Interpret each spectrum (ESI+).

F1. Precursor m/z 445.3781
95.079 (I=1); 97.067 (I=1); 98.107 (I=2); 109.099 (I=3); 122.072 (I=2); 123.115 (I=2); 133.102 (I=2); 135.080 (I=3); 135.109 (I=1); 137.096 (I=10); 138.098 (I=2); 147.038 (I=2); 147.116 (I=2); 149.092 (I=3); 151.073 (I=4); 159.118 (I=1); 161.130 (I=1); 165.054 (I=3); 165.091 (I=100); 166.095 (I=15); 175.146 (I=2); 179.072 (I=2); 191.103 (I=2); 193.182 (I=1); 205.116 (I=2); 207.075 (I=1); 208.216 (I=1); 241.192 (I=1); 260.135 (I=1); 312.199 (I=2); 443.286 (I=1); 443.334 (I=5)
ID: Small ions: 165.091 C10H13O2+, 137.096 C9H13O+. It comes off at 608 s.

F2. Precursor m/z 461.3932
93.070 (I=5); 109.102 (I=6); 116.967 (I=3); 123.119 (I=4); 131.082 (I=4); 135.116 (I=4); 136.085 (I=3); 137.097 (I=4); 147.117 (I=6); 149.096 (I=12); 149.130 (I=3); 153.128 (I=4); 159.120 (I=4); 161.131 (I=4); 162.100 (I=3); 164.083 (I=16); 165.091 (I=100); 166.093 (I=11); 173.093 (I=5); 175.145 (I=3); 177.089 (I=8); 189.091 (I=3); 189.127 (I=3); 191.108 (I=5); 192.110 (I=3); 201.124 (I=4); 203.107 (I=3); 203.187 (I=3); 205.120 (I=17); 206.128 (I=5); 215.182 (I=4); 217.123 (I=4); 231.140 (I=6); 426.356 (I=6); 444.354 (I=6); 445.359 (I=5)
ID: Small ions: 149.096 C10H13O+, 147.117 C11H15+. It comes off at 674 s.

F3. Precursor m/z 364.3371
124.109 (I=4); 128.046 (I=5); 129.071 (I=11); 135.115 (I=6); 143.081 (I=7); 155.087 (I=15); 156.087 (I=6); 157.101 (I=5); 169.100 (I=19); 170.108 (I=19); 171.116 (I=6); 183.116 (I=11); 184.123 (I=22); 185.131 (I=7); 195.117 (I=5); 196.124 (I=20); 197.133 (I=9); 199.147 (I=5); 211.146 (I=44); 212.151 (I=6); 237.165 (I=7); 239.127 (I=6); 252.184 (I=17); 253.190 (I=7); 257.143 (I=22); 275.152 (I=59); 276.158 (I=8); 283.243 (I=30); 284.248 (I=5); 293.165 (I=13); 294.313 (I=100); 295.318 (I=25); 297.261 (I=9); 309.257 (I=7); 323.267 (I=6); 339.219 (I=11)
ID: Small ions: 157.101 C12H13+, 143.081 C6H11N2O2+. It comes off at 499 s.

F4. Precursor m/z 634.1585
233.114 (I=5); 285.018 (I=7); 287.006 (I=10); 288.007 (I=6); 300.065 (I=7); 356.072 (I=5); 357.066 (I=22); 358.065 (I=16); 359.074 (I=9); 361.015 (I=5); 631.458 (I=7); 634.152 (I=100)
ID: Tentative formulas, best first: C30H29NNaO13+ 0.51. The first would be C30H29NO13 as [M+Na]+. If C30H29NNaO13+: fragments: 361.015 C14H10NaO10+, 359.074 C16H16NaO8+, 357.066 C11H17O13+, 356.072 C16H15NNaO7+, 300.065 C19H10NO3+, 233.114 C12H18NaO3+. It comes off at 813 s.

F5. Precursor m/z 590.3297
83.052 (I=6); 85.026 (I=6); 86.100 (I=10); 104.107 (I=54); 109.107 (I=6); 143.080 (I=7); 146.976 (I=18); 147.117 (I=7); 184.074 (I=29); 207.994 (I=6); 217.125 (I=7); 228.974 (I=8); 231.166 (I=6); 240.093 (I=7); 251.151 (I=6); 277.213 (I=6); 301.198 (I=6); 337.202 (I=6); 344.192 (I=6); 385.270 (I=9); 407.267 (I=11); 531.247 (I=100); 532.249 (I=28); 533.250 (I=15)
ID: Tentatively the lipid LPC 22:6 (C30H50NO7P, [M+Na]+). A better scan would help confirm this. It comes off at 420 s.
Assigned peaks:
- 531.247 = C27H41NaO7P+ (loss of C3H9N)
- 407.267 = C22H41NaO3P+
- 277.213 = C16H30NaO2+
- 147.117 = C11H15+
- 104.107 = C5H14NO+
- 85.026 = C2H6NaO2+

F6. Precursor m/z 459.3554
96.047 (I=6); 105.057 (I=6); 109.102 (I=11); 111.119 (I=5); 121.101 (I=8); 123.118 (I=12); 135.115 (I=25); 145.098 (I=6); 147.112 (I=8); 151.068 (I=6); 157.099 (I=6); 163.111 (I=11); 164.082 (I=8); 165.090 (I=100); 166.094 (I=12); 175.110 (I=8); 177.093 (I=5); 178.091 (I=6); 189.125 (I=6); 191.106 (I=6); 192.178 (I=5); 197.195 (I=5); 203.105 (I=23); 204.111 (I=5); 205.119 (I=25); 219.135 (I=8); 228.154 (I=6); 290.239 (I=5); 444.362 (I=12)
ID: Small ions: 163.111 C11H15O+, 147.112 C6H15N2O2+, 121.101 C9H13+. It comes off at 676 s.

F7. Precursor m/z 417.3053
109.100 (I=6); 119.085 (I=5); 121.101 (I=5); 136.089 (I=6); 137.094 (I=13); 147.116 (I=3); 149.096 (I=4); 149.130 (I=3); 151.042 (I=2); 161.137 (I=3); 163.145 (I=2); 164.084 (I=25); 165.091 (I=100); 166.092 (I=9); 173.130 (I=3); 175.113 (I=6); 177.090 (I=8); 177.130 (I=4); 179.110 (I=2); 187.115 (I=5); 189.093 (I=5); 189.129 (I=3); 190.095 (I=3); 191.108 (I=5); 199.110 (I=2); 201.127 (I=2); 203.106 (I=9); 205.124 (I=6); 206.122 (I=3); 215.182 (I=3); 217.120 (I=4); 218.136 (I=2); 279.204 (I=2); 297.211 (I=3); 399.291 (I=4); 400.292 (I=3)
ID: Small ions: 119.085 C9H11+. Tentative formulas, best first: C26H41O4+ 0.31. It comes off at 642 s.

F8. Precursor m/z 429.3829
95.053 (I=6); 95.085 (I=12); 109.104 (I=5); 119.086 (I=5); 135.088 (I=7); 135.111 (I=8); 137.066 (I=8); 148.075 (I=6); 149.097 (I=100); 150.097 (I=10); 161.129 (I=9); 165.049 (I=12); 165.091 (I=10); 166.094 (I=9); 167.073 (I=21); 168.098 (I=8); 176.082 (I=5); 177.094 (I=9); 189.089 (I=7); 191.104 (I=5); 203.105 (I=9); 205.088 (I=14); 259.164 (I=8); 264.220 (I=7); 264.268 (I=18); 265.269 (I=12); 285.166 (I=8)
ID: Small ions: 161.129 C7H17N2O2+, 119.086 C9H11+, 95.085 C7H11+. It comes off at 728 s.

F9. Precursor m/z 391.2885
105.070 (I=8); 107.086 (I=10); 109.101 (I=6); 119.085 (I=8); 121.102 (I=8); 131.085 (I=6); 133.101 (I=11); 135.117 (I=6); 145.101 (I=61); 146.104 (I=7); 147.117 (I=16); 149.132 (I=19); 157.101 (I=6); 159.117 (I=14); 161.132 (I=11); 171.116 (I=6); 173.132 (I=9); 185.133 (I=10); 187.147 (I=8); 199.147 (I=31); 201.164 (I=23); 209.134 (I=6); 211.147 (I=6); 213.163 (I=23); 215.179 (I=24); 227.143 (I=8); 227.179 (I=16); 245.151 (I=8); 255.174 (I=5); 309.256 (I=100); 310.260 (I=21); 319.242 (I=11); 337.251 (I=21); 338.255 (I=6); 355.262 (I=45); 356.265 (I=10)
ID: [M+H]+ of C24H38O4; probably 12-Ketolithocholic acid, CC(CCC(=O)O)C1CCC2C3CCC4CC(O)CCC4(C)C3CC(=O)C12C or a near isomer. Class: Steroids and steroid derivatives. It comes off at 368 s.
Structure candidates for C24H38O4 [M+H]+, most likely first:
- 12-Ketolithocholic acid, CC(CCC(=O)O)C1CCC2C3CCC4CC(O)CCC4(C)C3CC(=O)C12C, p=0.42
- CC(CC(O)C(=O)O)C1CCC2C3CCC4CCCCC4(C)C3CC(=O)C12C, p=0.05
- 7beta-Hydroxy-12-oxo-5beta-cholan-24-oic Acid, CC(CCC(=O)O)C1CCC2C3C(O)CC4CCCCC4(C)C3CC(=O)C12C, p=0.04
- something else, p=0.49
Assigned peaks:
- 355.262 = C24H35O2+ (loss of 2 H2O)
- 337.251 = C24H33O+ (loss of 3 H2O)
- 319.242 = C24H31+ (loss of H8O4)
- 309.256 = C23H33+ (loss of CH6O4)
- 227.179 = C17H23+
- 215.179 = C16H23+
- 213.163 = C16H21+
- 211.147 = C16H19+
- 201.164 = C15H21+
- 199.147 = C15H19+
- 187.147 = C14H19+
- 185.133 = C14H17+
- 173.132 = C13H17+
- 171.116 = C13H15+
- 161.132 = C12H17+
- 159.117 = C12H15+
- 157.101 = C12H13+
- 149.132 = C11H17+
- 147.117 = C11H15+
- 145.101 = C11H13+
- 135.117 = C10H15+
- 133.101 = C10H13+
- 131.085 = C10H11+
- 121.102 = C9H13+
- 119.085 = C9H11+
- 109.101 = C8H13+
- 107.086 = C8H11+
- 105.070 = C8H9+

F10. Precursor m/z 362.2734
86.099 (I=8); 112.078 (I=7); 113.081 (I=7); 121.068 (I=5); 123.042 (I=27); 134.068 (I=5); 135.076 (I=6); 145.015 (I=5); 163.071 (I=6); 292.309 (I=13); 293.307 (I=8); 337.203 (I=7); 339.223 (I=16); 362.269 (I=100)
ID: Tentative composition C22H36NO3+. A better scan would help confirm this. It comes off at 453 s.

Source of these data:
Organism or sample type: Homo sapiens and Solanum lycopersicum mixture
Mass spectrometer: maXis
Preparation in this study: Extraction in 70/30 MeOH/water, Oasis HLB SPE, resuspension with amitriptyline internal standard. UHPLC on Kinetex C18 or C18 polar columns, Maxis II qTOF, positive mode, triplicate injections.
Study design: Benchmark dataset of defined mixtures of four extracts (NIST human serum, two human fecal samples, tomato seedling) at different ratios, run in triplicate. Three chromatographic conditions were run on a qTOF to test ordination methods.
Sample: serum percent: 50; extract: 70/30 methanol/water, SPE Oasis HLB; material: mixture of human serum (NIST SRM 1950), human fecal extracts and tomato seedling extract
Project: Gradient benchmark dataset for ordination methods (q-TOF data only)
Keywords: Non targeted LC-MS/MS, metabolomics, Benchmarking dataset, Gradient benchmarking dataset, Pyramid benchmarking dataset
